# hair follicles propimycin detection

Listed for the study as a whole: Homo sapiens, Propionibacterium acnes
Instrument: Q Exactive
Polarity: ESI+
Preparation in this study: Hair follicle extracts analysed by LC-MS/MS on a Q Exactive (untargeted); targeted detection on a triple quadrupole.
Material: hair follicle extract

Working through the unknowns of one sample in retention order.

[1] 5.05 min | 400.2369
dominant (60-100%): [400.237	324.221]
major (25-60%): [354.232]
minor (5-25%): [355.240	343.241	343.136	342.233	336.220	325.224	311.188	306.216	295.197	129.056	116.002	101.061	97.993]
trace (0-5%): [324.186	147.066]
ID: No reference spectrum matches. No formula scored well. Mass differences fit CH2O2 to 354.232, CH2O2 + H2O to 336.220.

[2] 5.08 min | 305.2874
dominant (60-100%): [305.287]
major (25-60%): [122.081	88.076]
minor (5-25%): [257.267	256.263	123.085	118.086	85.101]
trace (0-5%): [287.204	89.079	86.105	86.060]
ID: Tentatively N,N-bis(2-hydroxyethyl)tridecan-1-amine oxide, CCCCCCCCCCCCC[N+]([O-])(CCO)CCO or a related isomer (C17H37NO3, [M+H]+). The selected precursor is its M+1 isotope peak. Estimated probability 0.50.

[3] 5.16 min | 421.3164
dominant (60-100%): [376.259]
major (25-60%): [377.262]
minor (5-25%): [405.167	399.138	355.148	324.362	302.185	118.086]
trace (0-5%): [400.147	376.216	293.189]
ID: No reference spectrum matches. No formula scored well. Mass differences fit C2H7N to 376.259. Fragments with one fitting formula: 118.086 C5H12NO2+.

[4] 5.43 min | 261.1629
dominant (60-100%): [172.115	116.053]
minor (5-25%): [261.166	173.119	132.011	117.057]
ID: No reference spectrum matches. Formula candidates: C12H25N2O2S+ 0.71. If right, neutral C12H24N2O2S, [M+H]+.

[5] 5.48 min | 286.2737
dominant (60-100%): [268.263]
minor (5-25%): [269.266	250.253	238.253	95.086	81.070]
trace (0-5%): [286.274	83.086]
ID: C17H36NO2+; most likely C17H35NO2 as [M+H]+. No structure assigned. Estimated probability 0.98.

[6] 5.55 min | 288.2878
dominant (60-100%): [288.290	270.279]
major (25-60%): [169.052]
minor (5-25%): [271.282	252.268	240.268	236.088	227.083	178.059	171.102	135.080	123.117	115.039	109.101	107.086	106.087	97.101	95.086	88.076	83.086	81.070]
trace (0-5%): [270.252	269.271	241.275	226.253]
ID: Ion formula probably C17H38NO2+. This scan alone may not settle the call. Estimated probability 0.76.

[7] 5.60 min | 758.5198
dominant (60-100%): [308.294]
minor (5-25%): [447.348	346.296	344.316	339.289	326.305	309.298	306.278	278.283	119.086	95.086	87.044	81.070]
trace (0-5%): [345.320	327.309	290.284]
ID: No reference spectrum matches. No formula scored well. Fragments with one fitting formula: 119.086 C9H11+, 95.086 C7H11+, 87.044 C4H7O2+, 81.070 C6H9+.

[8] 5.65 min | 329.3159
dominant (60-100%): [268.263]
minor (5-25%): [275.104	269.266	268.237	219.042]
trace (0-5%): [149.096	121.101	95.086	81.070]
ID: Tentatively N,N-dimethyl-3-(tetradecanoylamino)propan-1-amine oxide, CCCCCCCCCCCCCC(=O)NCCC[N+](C)(C)[O-] or a related isomer (C19H40N2O2, [M+H]+). Estimated probability 0.70.
Structure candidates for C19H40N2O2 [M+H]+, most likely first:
  0.70 N,N-dimethyl-3-(tetradecanoylamino)propan-1-amine oxide, CCCCCCCCCCCCCC(=O)NCCC[N+](C)(C)[O-]
  0.30 something else

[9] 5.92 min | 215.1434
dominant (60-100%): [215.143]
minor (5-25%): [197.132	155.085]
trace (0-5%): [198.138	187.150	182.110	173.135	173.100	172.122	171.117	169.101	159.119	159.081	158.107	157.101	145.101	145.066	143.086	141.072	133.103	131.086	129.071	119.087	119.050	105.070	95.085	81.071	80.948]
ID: C15H19O+; most likely C15H18O as [M+H]+. No structure assigned. Estimated probability 0.81.

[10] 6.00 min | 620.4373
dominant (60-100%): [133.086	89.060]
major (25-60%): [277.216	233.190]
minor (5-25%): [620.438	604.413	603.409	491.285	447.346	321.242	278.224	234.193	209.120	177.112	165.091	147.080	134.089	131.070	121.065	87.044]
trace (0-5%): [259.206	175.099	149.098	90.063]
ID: [M+NH4]+ of C32H58O10; best candidate, uncertain: Igepal CA, CC(C)(C)CC(C)(C)c1ccc(OCCOCCOCCOCCOCCOCCOCCOCCOCCO)cc1. Class: Benzene and substituted derivatives. Estimated probability 0.56.
Structure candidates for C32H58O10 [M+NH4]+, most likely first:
  0.56 Igepal CA, CC(C)(C)CC(C)(C)c1ccc(OCCOCCOCCOCCOCCOCCOCCOCCOCCO)cc1
  0.13 CCCCCCCCc1ccc(OCCOCCOCCOCCOCCOCCOCCOCCOCCO)cc1
  0.31 something else

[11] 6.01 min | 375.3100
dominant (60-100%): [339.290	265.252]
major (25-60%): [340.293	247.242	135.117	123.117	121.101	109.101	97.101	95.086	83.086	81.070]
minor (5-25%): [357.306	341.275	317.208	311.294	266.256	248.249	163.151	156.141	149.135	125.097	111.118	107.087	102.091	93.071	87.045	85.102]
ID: Probably MG 18:0;O, C21H42O5, as [M+H]+. Estimated probability 0.85.

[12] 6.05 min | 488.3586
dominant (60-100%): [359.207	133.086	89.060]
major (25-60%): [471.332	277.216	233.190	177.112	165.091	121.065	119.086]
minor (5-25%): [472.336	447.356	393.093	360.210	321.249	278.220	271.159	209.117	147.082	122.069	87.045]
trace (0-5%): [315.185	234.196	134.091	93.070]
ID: [M+NH4]+ of C26H46O7, probably CC(C)(C)CC(C)(C)c1ccc(OCCOCCOCCOCCOCCOCCO)cc1. Estimated probability 0.76.
Structure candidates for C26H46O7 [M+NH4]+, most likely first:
  0.76 CC(C)(C)CC(C)(C)c1ccc(OCCOCCOCCOCCOCCOCCO)cc1
  0.24 something else

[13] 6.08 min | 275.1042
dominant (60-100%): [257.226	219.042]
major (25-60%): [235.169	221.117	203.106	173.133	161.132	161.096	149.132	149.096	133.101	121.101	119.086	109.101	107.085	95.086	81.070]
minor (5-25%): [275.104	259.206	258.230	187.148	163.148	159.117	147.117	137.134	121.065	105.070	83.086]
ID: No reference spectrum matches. No formula scored well. Mass differences fit C4H8 to 219.042. Fragments with one fitting formula: 133.101 C10H13+, 109.101 C8H13+, 107.085 C8H11+, 95.086 C7H11+, 81.070 C6H9+.

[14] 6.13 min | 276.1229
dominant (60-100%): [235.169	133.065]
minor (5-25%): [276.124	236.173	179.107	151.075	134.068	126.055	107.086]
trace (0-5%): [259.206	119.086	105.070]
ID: Ion formula probably C15H18NO4+. Estimated probability 0.57.

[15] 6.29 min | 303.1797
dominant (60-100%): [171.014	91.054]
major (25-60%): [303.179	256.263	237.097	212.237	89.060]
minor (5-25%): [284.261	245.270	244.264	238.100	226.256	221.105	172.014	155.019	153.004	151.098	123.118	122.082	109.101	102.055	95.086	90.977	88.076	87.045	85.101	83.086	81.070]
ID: Ion formula probably C15H27O6+. Some main peaks are unassigned, so the spectrum may be mixed.

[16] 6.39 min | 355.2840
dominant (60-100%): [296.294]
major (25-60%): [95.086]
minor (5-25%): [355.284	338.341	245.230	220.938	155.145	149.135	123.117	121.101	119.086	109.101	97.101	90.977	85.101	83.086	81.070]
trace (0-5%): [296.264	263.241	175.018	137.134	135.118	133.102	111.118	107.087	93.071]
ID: Composition C21H39O4+; not identified further.

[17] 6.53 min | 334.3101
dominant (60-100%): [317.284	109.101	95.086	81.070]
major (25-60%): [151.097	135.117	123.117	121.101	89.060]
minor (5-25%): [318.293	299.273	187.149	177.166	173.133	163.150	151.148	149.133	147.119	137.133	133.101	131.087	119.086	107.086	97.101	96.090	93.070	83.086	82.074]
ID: Ion formula probably C22H40NO+. Estimated probability 0.80.

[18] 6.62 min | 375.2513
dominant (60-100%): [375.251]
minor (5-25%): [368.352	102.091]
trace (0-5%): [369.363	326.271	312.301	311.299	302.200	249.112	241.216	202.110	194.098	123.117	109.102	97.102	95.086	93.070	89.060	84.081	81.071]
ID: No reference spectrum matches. No formula scored well. Fragments with one fitting formula: 109.102 C8H13+, 97.102 C7H13+, 95.086 C7H11+, 84.081 C5H10N+, 81.071 C6H9+.

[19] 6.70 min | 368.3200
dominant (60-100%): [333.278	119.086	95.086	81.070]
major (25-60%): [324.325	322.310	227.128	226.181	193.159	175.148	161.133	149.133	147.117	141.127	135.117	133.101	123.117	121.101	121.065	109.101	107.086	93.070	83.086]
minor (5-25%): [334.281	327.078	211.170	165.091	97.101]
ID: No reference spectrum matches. No formula scored well. Fragments with one fitting formula: 147.117 C11H15+, 119.086 C9H11+, 109.101 C8H13+, 95.086 C7H11+, 81.070 C6H9+.
